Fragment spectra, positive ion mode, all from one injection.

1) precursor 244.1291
strong (>30%): 70.0655 [C4H8N+]
medium (5-30%): 147.0766 [C5H11N2O3+] 244.1302 [C10H18N3O4+ (precursor)] 84.0810 [C5H10N+] 110.0714 [C5H8N3+] 130.0501 [C5H8NO3+] 84.0446 [C4H6NO+] 86.0966 [C5H12N+] 129.1024 [C6H13N2O+] 72.0812 [C4H10N+]
Likely Pro-Gln, NC(=O)CCC(NC(=O)C1CCCN1)C(=O)O or a close isomer (C10H17N3O4, [M+H]+). Class: Carboxylic acids and derivatives. Estimated probability 0.78. It comes off at 0.3 min.
Ranked candidates for C10H17N3O4 [M+H]+: 78% Pro-Gln, NC(=O)CCC(NC(=O)C1CCCN1)C(=O)O; 22% other

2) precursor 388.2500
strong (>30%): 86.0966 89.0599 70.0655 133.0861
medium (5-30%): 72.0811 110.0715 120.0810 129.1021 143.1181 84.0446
Small ions: 143.1181 C7H15N2O+, 133.0861 C6H13O3+, 120.0810 C8H10N+, 110.0715 C5H8N3+, 89.0599 C4H9O2+, 86.0966 C5H12N+, 84.0446 C4H6NO+, 72.0811 C4H10N+, 70.0655 C4H8N+. Possible markers: 133.0861 (polyethylene glycol unit), 110.0715 (histidine immonium), 89.0599 (polyethylene glycol unit). It comes off at 2.5 min.

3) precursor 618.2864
strong (>30%): 86.0966 [C5H12N+] 70.0655 [C4H8N+] 159.0919 [C10H11N2+] 72.0811 [C4H10N+] 143.1180 [C7H15N2O+]
medium (5-30%): 171.1133 [C8H15N2O2+] 201.1235 [C9H17N2O3+] 120.0811 [C8H10N+] 110.0714 [C5H8N3+] 127.0866 [C6H11N2O+]
Best ion formula, uncertain: C28H40N7O9+. This ion alone may not settle the call. Estimated probability 0.64. It comes off at 2.8 min.

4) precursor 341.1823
strong (>30%): 70.0655 [C4H8N+] 226.1190 [C10H16N3O3+]
medium (5-30%): 227.1028 [C10H15N2O4+] 115.0867 [C5H11N2O+] 199.1080 [C9H15N2O3+] 110.0714 [C5H8N3+] 116.0707 [C5H10NO2+] 156.0770 [C6H10N3O2+] 198.1239 [C9H16N3O2+]
weak (<5%): 341.1816 [C15H25N4O5+ (precursor)]
[M+H]+ of C15H24N4O5; a weak lead is Pro-Gln-Pro, NC(=O)CCC(NC(=O)C1CCCN1)C(=O)N1CCCC1C(=O)O or something close to it. Class: Polypeptides. Estimated probability 0.53. It comes off at 0.4 min.
Ranked candidates for C15H24N4O5 [M+H]+: 53% Pro-Gln-Pro, NC(=O)CCC(NC(=O)C1CCCN1)C(=O)N1CCCC1C(=O)O; 47% other

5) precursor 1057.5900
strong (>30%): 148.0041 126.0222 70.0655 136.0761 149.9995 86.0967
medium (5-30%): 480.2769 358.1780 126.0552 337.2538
Small ions: 136.0761 C8H10NO+, 126.0552 C6H8NO2+, 86.0967 C5H12N+, 70.0655 C4H8N+. Possible markers: 136.0761 (tyrosine immonium), 86.0967 (leucine or isoleucine immonium), 70.0655 (proline immonium). It comes off at 3.8 min.

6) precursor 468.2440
strong (>30%): 468.2438 [C19H35N5NaO7+ (precursor)] 355.1593 [C13H24N4NaO6+] 70.0655 [C4H8N+] 110.0714 [C5H8N3+] 86.0966 [C5H12N+] 72.0811 [C4H10N+]
medium (5-30%): 120.0807 [C8H10N+] 268.1270 [C10H19N3NaO4+] 129.1025 [C6H13N2O+] 256.0912 [C8H15N3NaO5+]
Best ion formula, uncertain: C19H35N5NaO7+. This ion alone may not settle the call. Estimated probability 0.73. It comes off at 2.3 min.

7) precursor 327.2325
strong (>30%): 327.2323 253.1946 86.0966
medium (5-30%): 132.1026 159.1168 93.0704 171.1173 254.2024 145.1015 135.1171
Small ions: 171.1173 C13H15+, 159.1168 C12H15+, 145.1015 C11H13+, 135.1171 C10H15+, 93.0704 C7H9+, 86.0966 C5H12N+. Possible markers: 86.0966 (leucine or isoleucine immonium). It comes off at 4.5 min.

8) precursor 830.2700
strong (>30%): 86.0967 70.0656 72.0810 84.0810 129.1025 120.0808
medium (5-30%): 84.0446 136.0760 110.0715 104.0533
Small ions: 136.0760 C8H10NO+, 129.1025 C6H13N2O+, 120.0808 C8H10N+, 110.0715 C5H8N3+, 86.0967 C5H12N+, 84.0810 C5H10N+, 84.0446 C4H6NO+, 72.0810 C4H10N+, 70.0656 C4H8N+. Possible markers: 136.0760 (tyrosine immonium), 120.0808 (phenylalanine immonium), 86.0967 (leucine or isoleucine immonium). It comes off at 4.9 min.

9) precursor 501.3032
strong (>30%): 86.0965 [C5H12N+] 70.0656 [C4H8N+] 101.0709 [C4H9N2O+] 84.0446 [C4H6NO+] 257.1246 [C10H17N4O4+] 258.1083 [C10H16N3O5+]
medium (5-30%): 199.1808 [C11H23N2O+] 227.1766 [C12H23N2O2+] 72.0809 [C4H10N+] 130.0497 [C5H8NO3+]
Ion C22H41N6O7+, likely [M+H]+ of C22H40N6O7; structure open. Class: Polypeptides. Estimated probability 0.76. It comes off at 0.8 min.

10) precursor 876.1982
strong (>30%): 152.0570 [C5H6N5O+] 81.0337 [C5H5O+]
medium (5-30%): 161.0602 305.0525 589.4663 107.8851 207.0748
Ion C30H40N9O18P2+, likely [M+H]+ of C30H39N9O18P2; structure open. Class: Pyrimidine nucleotides. Estimated probability 0.83. It comes off at 1.9 min.
Ranked candidates for C30H39N9O18P2 [M+H]+: 16% Cc1cn(C2CC(OP(=O)(O)OCC3OC(n4cc(C)c(=O)[nH]c4=O)CC3OP(=O)(O)OCC3OC(n4cnc5c(=O)[nH]c(N)nc54)CC3O)C(CO)O2)c(=O)[nH]c1=O; 12% Cc1cn(C2CC(O)C(COP(=O)(O)OC3CC(n4cnc5c(=O)[nH]c(N)nc54)OC3COP(=O)(O)OC3CC(n4cc(C)c(=O)[nH]c4=O)OC3CO)O2)c(=O)[nH]c1=O; 3% Cc1cn(C2CC(O)C(COP(=O)(O)OC3CC(n4cc(C)c(=O)[nH]c4=O)OC3COP(=O)(O)OC3CC(n4cnc5c(=O)[nH]c(N)nc54)OC3CO)O2)c(=O)[nH]c1=O (in silico); 69% other

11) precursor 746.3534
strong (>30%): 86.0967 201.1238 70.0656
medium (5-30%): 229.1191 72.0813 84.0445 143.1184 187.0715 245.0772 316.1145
Small ions: 143.1184 C7H15N2O+, 86.0967 C5H12N+, 84.0445 C4H6NO+, 72.0813 C4H10N+, 70.0656 C4H8N+. Possible markers: 86.0967 (leucine or isoleucine immonium), 70.0656 (proline immonium). It comes off at 3.0 min.

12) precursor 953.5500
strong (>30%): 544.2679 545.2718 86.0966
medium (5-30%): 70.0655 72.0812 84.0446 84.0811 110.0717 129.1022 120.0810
Small ions: 129.1022 C6H13N2O+, 120.0810 C8H10N+, 110.0717 C5H8N3+, 86.0966 C5H12N+, 84.0811 C5H10N+, 84.0446 C4H6NO+, 72.0812 C4H10N+, 70.0655 C4H8N+. Possible markers: 86.0966 (leucine or isoleucine immonium), 84.0446 (glutamate or glutamine fragment), 70.0655 (proline immonium). It comes off at 5.0 min.

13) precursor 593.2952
strong (>30%): 70.0655 [C4H8N+] 279.1342 [C14H19N2O4+] 86.0966 [C5H12N+]
medium (5-30%): 110.0714 [C5H8N3+] 228.1345 [C10H18N3O3+] 211.1081 [C10H15N2O3+] 72.0812 [C4H10N+] 60.0449 [C2H6NO+] 120.0812 [C8H10N+] 101.0711 [C4H9N2O+]
Best ion formula, uncertain: C27H41N6O9+. A better scan would help confirm this. Estimated probability 0.65. It comes off at 2.5 min.

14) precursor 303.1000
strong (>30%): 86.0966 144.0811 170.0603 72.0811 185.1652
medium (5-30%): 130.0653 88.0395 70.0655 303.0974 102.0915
Small ions: 144.0811 C10H10N+, 130.0653 C9H8N+, 102.0915 C5H12NO+, 88.0395 C3H6NO2+, 86.0966 C5H12N+, 72.0811 C4H10N+, 70.0655 C4H8N+. Possible markers: 130.0653 (indole methylene), 86.0966 (leucine or isoleucine immonium), 70.0655 (proline immonium). It comes off at 0.7 min.

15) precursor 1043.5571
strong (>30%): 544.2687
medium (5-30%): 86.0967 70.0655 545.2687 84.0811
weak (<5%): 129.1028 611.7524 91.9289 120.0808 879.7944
Small ions: 86.0967 C5H12N+, 84.0811 C5H10N+, 70.0655 C4H8N+. Possible markers: 86.0967 (leucine or isoleucine immonium). It comes off at 4.7 min.

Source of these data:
Source: Mus musculus
Acquired on: Q Exactive
Material: jejunum
Extract: methanol-water (1:1)
Method: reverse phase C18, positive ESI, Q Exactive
Data set: ABX 3D Mouse Plates 1-16
Accession: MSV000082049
